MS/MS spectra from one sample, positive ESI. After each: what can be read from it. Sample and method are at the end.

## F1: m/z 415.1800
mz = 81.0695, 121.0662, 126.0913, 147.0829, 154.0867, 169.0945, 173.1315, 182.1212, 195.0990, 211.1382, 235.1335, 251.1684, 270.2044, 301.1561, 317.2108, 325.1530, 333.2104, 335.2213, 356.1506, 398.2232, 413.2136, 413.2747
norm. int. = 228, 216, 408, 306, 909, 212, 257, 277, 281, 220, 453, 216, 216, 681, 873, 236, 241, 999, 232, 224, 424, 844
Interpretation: Losses from the precursor: SO3 to 335.2213. No confident formula. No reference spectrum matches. Observed at 3.7 min.

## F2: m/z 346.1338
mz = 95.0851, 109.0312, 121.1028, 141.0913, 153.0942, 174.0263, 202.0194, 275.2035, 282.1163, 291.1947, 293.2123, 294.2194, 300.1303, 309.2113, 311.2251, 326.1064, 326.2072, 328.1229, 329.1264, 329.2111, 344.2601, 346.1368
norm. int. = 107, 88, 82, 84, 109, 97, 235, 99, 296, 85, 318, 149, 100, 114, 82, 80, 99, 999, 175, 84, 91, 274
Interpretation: Losses from the precursor: H2O to 328.1229, CH2O2 + H2O to 282.1163. By mass alone: 121.1028 C9H13+. No confident formula. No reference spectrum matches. Observed at 3.7 min.

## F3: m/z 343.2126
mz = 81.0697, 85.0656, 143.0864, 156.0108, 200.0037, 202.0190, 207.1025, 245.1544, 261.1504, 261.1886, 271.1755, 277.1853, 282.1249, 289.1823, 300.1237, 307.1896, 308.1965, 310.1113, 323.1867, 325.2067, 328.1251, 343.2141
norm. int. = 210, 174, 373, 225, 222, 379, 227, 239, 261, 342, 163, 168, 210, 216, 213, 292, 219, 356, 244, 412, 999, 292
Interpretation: Losses from the precursor: 2 H2O to 307.1896, 3 H2O to 289.1823. No confident formula. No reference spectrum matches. Observed at 3.7 min.

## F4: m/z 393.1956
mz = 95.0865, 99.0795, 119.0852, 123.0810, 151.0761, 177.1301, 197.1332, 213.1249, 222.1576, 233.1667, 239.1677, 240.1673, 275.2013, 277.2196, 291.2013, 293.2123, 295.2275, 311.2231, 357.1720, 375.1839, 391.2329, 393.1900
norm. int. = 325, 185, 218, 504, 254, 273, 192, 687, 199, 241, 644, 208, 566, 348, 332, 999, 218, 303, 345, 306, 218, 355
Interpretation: Losses from the precursor: H2O to 375.1839, 2 H2O to 357.1720. By mass alone: 95.0865 C7H11+. Candidate ion formulas, none certain: C17H34N2O4PS+ (96% of fragment height). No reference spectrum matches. Observed at 3.7 min.

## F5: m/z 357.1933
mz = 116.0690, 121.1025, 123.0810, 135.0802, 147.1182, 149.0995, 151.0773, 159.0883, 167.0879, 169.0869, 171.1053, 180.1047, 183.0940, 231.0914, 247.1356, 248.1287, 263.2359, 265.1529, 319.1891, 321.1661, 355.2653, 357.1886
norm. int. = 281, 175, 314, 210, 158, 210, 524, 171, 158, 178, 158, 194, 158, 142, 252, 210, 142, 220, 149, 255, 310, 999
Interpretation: By mass alone: 121.1025 C9H13+, 116.0690 C5H10NO2+. No confident formula. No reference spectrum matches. Observed at 3.7 min.

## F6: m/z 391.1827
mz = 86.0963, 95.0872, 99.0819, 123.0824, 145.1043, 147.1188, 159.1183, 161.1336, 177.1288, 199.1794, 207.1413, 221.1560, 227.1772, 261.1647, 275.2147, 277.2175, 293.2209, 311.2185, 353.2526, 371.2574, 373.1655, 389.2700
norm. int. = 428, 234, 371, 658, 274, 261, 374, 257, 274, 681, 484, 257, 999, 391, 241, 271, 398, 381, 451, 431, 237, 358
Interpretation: Losses from the precursor: HPO3 to 311.2185. By mass alone: 99.0819 C6H11O+, 86.0963 C5H12N+. No confident formula. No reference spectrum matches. Observed at 3.7 min.

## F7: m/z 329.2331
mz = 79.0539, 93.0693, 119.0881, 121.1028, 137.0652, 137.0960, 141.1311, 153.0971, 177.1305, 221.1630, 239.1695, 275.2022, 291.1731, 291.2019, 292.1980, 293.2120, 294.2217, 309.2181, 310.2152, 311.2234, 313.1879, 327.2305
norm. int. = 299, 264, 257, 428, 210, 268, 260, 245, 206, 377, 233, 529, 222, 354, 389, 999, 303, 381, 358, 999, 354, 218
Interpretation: Tentative composition C18H33O5+. Much of the strong signal is not assigned to this ion. Observed at 3.8 min.

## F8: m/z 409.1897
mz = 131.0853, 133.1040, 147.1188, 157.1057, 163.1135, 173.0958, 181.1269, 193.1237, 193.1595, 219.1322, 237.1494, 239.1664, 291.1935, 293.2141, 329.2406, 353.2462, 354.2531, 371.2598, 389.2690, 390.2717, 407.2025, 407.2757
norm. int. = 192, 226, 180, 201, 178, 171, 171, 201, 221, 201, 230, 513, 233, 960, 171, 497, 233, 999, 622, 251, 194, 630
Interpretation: No confident formula. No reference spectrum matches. Observed at 3.8 min.

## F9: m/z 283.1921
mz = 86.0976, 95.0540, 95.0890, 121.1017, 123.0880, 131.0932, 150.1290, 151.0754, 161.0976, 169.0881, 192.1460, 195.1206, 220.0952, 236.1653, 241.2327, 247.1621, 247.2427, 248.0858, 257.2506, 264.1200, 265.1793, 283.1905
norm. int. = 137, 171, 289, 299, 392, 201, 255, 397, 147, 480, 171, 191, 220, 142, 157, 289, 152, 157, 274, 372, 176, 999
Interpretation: Losses from the precursor: H2O to 265.1793. By mass alone: 150.1290 C10H16N+, 121.1017 C9H13+, 86.0976 C5H12N+. No confident formula. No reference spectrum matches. Observed at 3.8 min.

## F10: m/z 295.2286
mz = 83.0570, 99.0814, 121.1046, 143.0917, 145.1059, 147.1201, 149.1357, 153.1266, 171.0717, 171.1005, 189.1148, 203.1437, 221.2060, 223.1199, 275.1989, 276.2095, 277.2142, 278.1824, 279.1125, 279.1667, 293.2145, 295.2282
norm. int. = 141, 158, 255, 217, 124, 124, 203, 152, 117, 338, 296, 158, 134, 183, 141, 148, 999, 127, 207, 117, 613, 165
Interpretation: Tentative composition C18H31O3+. Much of the strong signal is not assigned to this ion. Observed at 3.8 min.

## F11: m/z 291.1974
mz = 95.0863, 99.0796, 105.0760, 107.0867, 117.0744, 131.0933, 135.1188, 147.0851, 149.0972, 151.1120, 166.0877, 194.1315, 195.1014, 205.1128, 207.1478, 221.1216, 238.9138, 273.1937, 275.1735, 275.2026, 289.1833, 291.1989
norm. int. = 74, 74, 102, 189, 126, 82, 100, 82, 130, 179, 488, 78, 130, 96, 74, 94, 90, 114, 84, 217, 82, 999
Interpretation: By mass alone: 107.0867 C8H11+, 95.0863 C7H11+. No confident formula. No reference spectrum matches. Observed at 4.0 min.

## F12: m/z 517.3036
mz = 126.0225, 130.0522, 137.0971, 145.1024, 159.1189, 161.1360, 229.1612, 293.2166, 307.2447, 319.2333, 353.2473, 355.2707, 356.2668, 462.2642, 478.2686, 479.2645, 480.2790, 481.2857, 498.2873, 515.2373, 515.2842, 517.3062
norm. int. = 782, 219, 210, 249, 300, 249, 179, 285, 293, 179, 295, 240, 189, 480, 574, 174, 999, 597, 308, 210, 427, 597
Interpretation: Tentative composition C26H46NO7S+. What was isolated is the M+1 isotope of that ion. Estimated probability 0.61. Observed at 4.0 min.

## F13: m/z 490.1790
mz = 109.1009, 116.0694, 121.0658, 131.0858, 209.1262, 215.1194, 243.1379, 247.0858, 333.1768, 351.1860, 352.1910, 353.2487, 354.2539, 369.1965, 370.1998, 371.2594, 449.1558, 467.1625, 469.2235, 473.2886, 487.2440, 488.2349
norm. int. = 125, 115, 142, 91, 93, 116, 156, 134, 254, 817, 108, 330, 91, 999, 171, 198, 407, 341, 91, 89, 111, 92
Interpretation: By mass alone: 131.0858 C10H11+, 116.0694 C5H10NO2+. No confident formula. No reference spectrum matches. Observed at 4.3 min.

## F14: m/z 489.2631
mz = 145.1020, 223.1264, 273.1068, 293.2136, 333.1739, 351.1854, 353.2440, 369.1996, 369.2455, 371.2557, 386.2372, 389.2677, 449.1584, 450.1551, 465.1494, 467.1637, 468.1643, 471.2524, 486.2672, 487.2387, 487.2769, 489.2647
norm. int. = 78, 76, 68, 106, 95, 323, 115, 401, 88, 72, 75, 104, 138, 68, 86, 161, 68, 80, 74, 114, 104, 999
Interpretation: Tentative composition C29H38NaO5+. Another ion of the same compound would help confirm this. Observed at 4.4 min.

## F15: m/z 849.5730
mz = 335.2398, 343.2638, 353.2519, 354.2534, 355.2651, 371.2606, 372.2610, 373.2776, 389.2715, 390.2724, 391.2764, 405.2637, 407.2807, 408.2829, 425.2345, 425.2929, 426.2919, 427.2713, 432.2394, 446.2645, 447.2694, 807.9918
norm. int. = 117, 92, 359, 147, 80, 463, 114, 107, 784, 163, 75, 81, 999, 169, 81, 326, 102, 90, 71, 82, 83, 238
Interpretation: Tentative composition C48H81O12+. Estimated probability 0.82. Observed at 4.9 min.
Annotated peaks: 427.2713: C23H39O7+; 425.2929: C24H41O6+; 407.2807: C24H39O5+; 405.2637: C24H37O5+; 389.2715: C24H37O4+; 371.2606: C24H35O3+; 355.2651: C24H35O2+; 353.2519: C17H37O7+; 343.2638: C23H35O2+

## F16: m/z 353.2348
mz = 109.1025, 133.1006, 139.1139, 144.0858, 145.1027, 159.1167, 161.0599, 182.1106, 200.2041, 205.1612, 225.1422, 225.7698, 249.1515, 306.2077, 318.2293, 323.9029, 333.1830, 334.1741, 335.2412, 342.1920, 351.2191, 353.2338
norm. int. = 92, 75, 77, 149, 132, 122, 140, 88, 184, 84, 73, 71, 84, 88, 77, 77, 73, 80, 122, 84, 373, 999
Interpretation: Tentative composition C20H33O5+. This scan alone may not settle the call. Observed at 5.0 min.

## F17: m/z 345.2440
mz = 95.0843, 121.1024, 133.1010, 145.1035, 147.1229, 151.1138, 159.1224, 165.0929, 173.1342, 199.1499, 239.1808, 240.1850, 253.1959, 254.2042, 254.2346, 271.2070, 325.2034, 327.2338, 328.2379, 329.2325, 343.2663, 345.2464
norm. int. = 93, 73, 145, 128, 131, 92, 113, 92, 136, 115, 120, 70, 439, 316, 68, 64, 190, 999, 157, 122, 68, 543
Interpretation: Losses from the precursor: H2O to 327.2338. By mass alone: 147.1229 C5H15N4O+, 121.1024 C9H13+. Candidate ion formulas, none certain: C19H34FO4+ (75% of fragment height). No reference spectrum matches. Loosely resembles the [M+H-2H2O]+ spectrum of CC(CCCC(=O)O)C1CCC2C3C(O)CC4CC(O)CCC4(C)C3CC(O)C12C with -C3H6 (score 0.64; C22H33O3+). Observed at 5.0 min.

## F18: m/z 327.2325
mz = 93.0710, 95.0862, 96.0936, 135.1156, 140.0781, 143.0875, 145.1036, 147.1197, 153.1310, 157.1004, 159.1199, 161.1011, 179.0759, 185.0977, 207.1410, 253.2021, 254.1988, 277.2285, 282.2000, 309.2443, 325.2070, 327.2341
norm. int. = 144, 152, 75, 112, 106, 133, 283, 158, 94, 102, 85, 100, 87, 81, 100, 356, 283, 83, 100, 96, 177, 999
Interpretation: Tentative composition C22H31O2+. Another ion of the same compound would help confirm this. Observed at 5.0 min.

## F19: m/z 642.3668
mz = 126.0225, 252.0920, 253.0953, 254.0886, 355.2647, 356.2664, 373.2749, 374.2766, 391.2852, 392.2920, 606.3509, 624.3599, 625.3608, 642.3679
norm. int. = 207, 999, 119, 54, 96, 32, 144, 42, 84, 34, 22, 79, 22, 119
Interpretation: Tentative composition C33H56NO9S+. Estimated probability 0.89. Observed at 5.2 min.
Annotated peaks: 642.3679: C33H56NO9S+ precursor; 624.3599: C33H54NO8S+ (loss of H2O); 254.0886: C8H16NO8+; 252.0920: C9H18NO5S+; 126.0225: C2H8NO3S+

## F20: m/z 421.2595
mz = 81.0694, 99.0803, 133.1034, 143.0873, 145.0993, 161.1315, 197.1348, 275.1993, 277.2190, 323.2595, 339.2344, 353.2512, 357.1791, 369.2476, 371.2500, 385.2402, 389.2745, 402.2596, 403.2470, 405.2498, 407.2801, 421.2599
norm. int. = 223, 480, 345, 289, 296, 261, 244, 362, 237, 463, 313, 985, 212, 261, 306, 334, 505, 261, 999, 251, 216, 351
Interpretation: Tentative composition C24H37O6+. Observed at 5.2 min.

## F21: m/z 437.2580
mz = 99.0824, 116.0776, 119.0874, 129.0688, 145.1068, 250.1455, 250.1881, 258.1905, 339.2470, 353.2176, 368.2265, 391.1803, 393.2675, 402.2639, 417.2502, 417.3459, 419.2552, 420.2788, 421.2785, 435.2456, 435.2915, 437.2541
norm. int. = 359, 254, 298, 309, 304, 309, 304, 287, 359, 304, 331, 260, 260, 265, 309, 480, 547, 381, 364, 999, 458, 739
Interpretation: Losses from the precursor: HF to 417.2502, CO2 to 393.2675. No confident formula. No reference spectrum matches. Observed at 5.2 min.

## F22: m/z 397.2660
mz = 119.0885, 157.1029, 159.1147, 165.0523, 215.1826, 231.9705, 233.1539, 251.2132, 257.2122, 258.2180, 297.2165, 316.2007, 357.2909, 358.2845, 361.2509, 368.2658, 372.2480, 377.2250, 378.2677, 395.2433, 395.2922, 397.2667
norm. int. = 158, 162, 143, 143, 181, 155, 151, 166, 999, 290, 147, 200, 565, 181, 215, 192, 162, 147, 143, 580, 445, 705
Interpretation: No confident formula. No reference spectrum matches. Observed at 5.6 min.

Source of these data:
Organism or sample type: Mus musculus
Mass spectrometer: maXis
Study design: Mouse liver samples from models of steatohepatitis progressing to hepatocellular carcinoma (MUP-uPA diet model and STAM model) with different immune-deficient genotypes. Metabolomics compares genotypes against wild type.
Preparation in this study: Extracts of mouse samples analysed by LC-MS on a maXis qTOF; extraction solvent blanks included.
Model: MUP-uPA
Genotype: Cd8a knockout
Study: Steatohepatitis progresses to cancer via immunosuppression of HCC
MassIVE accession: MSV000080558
